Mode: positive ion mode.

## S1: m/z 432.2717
strong (>30%): 60.083 [C3H10N+]
medium (5-30%): 432.273 [C25H38NO5+ precursor] 135.082 [C9H11O+] 119.087 [C9H11+] 89.062 45.040
weak (<5%): 46.071 46.066 45.035
Annotation?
Ion formula probably C25H38NO5+. This ion alone may not settle the call. Estimated probability 0.55. Elutes at 662 s.

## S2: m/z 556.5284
strong (>30%): 556.532 [C34H70NO4+ precursor] 538.518 [C34H68NO3+ (loss of H2O)]
medium (5-30%): 521.471 521.440 520.513 [C34H66NO2+ (loss of 2 H2O)] 300.289 [C18H38NO2+] 284.297 [C18H38NO+] 282.279 [C18H36NO+] 264.267 [C18H34N+]
weak (<5%): 318.312 299.269 270.284 266.280 256.261 [C16H34NO+]
Best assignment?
Likely the lipid Cer 34:0;O3 (C34H69NO4, [M+H]+). This scan alone may not settle the call. Estimated probability 0.85. Elutes at 662 s.

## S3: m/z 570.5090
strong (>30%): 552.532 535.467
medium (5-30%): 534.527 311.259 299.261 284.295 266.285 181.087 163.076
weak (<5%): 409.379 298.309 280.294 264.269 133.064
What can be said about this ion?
Ion formula C34H68NO5+; adduct and structure open. Elutes at 670 s.

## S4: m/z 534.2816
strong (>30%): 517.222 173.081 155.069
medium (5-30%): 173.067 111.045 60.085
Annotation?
Ion formula probably C32H40NO6+. This ion alone may not settle the call. Elutes at 668 s.

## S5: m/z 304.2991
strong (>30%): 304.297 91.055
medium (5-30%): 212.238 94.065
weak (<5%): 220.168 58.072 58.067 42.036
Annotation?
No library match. Ranked ion formulas (unconfirmed): C21H38N+, score 0.87. If C21H38N+: assigned ions: 212.238 C14H30N+, 94.065 C6H8N+, 91.055 C7H7+. Elutes at 667 s.

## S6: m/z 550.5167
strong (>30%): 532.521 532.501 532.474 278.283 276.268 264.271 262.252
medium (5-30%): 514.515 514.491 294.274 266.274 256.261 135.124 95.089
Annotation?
Ion formula probably C35H68NO3+. This scan alone may not settle the call. Elutes at 670 s.

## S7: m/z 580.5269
strong (>30%): 562.523 [C36H68NO3+ (loss of H2O)] 526.501 [C36H64NO+ (loss of 3 H2O)] 278.284 [C19H36N+] 276.267 [C19H34N+]
medium (5-30%): 563.575 544.520 544.490 514.492 338.259 294.274 286.269 264.262 259.245 [C19H31+] 95.088
Annotation?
Ion formula probably C36H70NO4+. Estimated probability 0.59. Elutes at 670 s.

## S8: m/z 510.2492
strong (>30%): 510.254 [C29H36NO7+ precursor] 163.074 [C10H11O2+] 145.063 [C10H9O+] 133.066 [C9H9O+] 131.045 119.050 [C8H7O+]
medium (5-30%): 343.163 277.126 [C19H17O2+] 255.236 193.086 [C11H13O3+] 189.093 [C12H13O2+] 181.084 121.067 107.049 [C7H7O+]
What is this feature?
Ion formula probably C29H36NO7+. Estimated probability 0.51. Elutes at 663 s.

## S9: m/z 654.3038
strong (>30%): 654.311 [C39H44NO8+ precursor]
medium (5-30%): 487.214 [C30H31O6+] 469.199 [C30H29O5+] 337.277 325.144 [C20H21O4+] 207.103 [C12H15O3+] 189.095 163.075 [C10H11O2+] 159.078 147.082 [C10H11O+] 145.065 [C10H9O+] 133.064 [C9H9O+] 107.048 [C7H7O+] 105.070 [C8H9+]
Best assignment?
Ion formula probably C39H44NO8+. This scan alone may not settle the call. Estimated probability 0.75. Elutes at 662 s.

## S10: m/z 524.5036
strong (>30%): 506.491 [C33H64NO2+ (loss of H2O)] 264.270 [C18H34N+] 250.253 [C17H32N+]
medium (5-30%): 524.501 [C33H66NO3+ precursor] 506.515 506.468 296.262 [C18H34NO2+] 296.251 282.276 278.280 268.272 252.263 208.204
weak (<5%): 82.065 [C5H8N+]
Best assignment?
A weak lead: Cer 33:1;O2, C33H65NO3, [M+H]+. Estimated probability 0.53. Elutes at 662 s.

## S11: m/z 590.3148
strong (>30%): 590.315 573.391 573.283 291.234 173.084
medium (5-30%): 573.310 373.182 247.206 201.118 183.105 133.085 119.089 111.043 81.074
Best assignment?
Ion formula C28H48NO12+; adduct and structure open. This scan alone may not settle the call. Elutes at 665 s.

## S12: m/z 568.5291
strong (>30%): 550.521 [C35H68NO3+ (loss of H2O)] 532.496 278.288 [C19H36N+]
medium (5-30%): 568.522 533.501 504.526 282.274 266.286 [C18H36N+] 266.269 264.280 264.263
weak (<5%): 532.470 520.499 97.103 [C7H13+]
What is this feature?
A weak lead: Cer 35:1;O3, C35H69NO4, [M+H]+. Estimated probability 0.50. Elutes at 673 s.

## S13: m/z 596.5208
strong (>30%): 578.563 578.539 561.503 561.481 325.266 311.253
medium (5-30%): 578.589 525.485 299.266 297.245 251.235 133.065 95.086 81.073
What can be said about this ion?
Ion formula probably C36H70NO5+. Elutes at 671 s.

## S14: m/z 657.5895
strong (>30%): 639.578 [C42H75N2O2+ (loss of H2O)] 384.328 [C26H42NO+] 358.309 [C24H40NO+]
medium (5-30%): 657.599 [C42H77N2O3+ precursor] 401.357 [C26H45N2O+] 375.332 355.302 [C25H39O+] 105.070 [C8H9+]
weak (<5%): 640.560 639.649 375.347 163.075
Annotation?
Likely formula C42H76N2O3 ([M+H]+, ion C42H77N2O3+). Class: Fatty Acyls. Estimated probability 0.85. Elutes at 667 s.

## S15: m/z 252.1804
strong (>30%): 89.062 [C4H9O2+] 73.030 [C3H5O2+] 45.037
medium (5-30%): 207.149 196.062 178.055 101.097 [C6H13O+] 101.060 [C5H9O2+] 57.075
weak (<5%): 207.163 145.121 83.088 55.053 41.043
Which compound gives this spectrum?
Tentatively 2-[2-(2-butoxyethoxy)ethoxy]ethyl formate, CCCCOCCOCCOCCOC=O (C11H22O5, [M+NH4]+). Class: Carboxylic acids and derivatives. Estimated probability 0.51. Elutes at 666 s.
Chance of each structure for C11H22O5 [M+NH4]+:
  2-[2-(2-butoxyethoxy)ethoxy]ethyl formate, CCCCOCCOCCOCCOC=O: 0.51
  none of these: 0.49

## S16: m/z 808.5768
strong (>30%): 808.565 723.611 384.326
medium (5-30%): 791.518 749.506 [C41H75NaO8P+ (loss of C3H9N)] 723.580 665.630 665.585 625.496 401.351 367.312 355.295 [C23H40NaO+] 117.071 [C9H9+] 105.071 [C8H9+]
Identity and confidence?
Ion formula probably C44H84NNaO8P+. This ion alone may not settle the call. Estimated probability 0.67. Elutes at 667 s.

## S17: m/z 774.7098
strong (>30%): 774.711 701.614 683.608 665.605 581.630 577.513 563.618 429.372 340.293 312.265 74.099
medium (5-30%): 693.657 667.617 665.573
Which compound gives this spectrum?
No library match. Formula: undetermined. Elutes at 662 s.

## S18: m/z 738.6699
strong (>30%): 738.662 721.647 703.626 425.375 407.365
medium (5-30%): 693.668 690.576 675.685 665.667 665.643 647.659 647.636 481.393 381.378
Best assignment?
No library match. Ranked ion formulas (unconfirmed): C44H88N3O5+, score 0.23. Mass differences fit NH3 to 721.647. Elutes at 671 s.

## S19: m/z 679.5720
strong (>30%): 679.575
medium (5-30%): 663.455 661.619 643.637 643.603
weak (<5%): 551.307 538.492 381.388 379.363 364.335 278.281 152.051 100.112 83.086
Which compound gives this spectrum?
Ion formula probably C42H76N2NaO3+. This ion alone may not settle the call. Elutes at 664 s.

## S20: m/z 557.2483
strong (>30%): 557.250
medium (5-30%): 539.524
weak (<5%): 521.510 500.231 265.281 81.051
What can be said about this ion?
Ion formula probably C32H38NaO7+. This ion alone may not settle the call. Elutes at 668 s.

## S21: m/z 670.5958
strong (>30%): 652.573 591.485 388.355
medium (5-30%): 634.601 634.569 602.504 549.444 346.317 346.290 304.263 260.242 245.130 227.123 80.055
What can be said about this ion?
Ion formula probably C40H80NO6+. This scan alone may not settle the call. Elutes at 668 s.

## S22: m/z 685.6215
strong (>30%): 667.609 [C44H79N2O2+ (loss of H2O)] 386.340 [C26H44NO+]
medium (5-30%): 685.617 403.368 [C26H47N2O+] 401.353 [C26H45N2O+] 384.324 [C26H42NO+] 381.384 [C24H49N2O+] 105.070 [C8H9+]
weak (<5%): 668.617 645.610 355.299
Which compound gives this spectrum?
Likely formula C44H80N2O3 ([M+H]+, ion C44H81N2O3+). Class: Fatty Acyls. Estimated probability 0.88. Elutes at 663 s.
Chance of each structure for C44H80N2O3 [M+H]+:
  CCCCCCCCCCCCCCCCCC(=O)NCc1cccc(CNC(=O)CCCCCCCCCCC(O)CCCCCC)c1: 0.23
  CCCCCCCCCCCCCCCCCC(=O)NCc1cccc(CNC(=O)CCCCCCCCCCCCCCCCCO)c1 (in silico): 0.03
  none of these: 0.74

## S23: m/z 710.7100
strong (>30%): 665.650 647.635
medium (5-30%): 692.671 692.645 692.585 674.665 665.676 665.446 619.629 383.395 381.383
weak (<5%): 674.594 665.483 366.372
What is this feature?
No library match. Ranked ion formulas (unconfirmed): C45H92NO4+, score 0.10. Mass differences fit C2H7N to 665.650. Elutes at 664 s.

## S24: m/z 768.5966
strong (>30%): 751.597 750.575 733.674 688.655 688.622 588.553 588.529 570.528 [C38H68NO2+] 552.541 [C35H70NO3+] 389.285 [C28H37O+] 304.296 289.179 [C18H25O3+]
medium (5-30%): 709.670 645.626
What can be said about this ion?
Ion formula probably C44H82NO9+. Estimated probability 0.58. Elutes at 670 s.

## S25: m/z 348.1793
strong (>30%): 133.065 [C9H9O+] 107.049 [C7H7O+] 105.070 [C8H9+]
medium (5-30%): 239.108 [C16H15O2+] 211.070 207.096 181.077 163.075 [C10H11O2+] 159.079 [C11H11O+] 147.082 [C10H11O+] 145.068 135.081 [C9H11O+] 121.065 [C8H9O+] 91.055 [C7H7+]
Best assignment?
Likely formula C19H22O5 ([M+NH4]+, ion C19H26NO5+). Estimated probability 0.73. Elutes at 665 s.
Chance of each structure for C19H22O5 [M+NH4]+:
  OCC(O)COc1ccc(Cc2ccc(OCC3CO3)cc2)cc1: 0.13
  OCC(O)COc1ccccc1Cc1ccccc1OCC1CO1: 0.06
  OCC(O)COc1ccccc1Cc1ccc(OCC2CO2)cc1: 0.05
  none of these: 0.76

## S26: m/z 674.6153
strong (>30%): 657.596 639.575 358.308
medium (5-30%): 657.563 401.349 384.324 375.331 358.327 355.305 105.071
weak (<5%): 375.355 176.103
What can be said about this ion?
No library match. Formula: undetermined. Mass differences fit NH3 to 657.596, H2O + NH3 to 639.575. Elutes at 663 s.

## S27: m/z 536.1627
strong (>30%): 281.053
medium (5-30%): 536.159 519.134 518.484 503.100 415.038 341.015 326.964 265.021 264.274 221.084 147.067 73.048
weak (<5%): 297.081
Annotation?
Reads as siloxane background ion. Estimated probability 0.95. Elutes at 665 s.

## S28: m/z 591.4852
strong (>30%): 388.358 [C26H46NO+] 346.311 [C23H40NO+] 304.263 [C20H34NO+]
medium (5-30%): 574.397 574.292 573.514 533.208 173.087 173.077
weak (<5%): 381.297 165.089 147.078 111.117 [C8H15+] 94.063
Annotation?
Likely formula C39H62N2O2 ([M+H]+, ion C39H63N2O2+). Class: Benzene and substituted derivatives. Estimated probability 0.87. Elutes at 670 s.
Chance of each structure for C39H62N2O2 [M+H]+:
  CCCCCCCCCCCCCC(=O)N(C(=O)Nc1c(C(C)C)cccc1C(C)C)c1c(C(C)C)cccc1C(C)C (in silico): 0.19
  none of these: 0.81

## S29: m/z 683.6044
strong (>30%): 665.600 [C44H77N2O2+ (loss of H2O)] 647.630
medium (5-30%): 683.602 665.652 429.097 401.356 [C26H45N2O+] 384.327 [C26H42NO+] 383.396 382.382 381.395 381.370 [C25H49O2+] 366.364 341.023 100.114
Which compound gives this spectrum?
Ion formula probably C44H79N2O3+. This ion alone may not settle the call. Estimated probability 0.70. Elutes at 665 s.

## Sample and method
Mass spectrometer: TripleTOF 5600
Method: positive mode, TripleTOF 5600
Run type: pooled QC
Title: Nitrogen deposition soil samples
Repository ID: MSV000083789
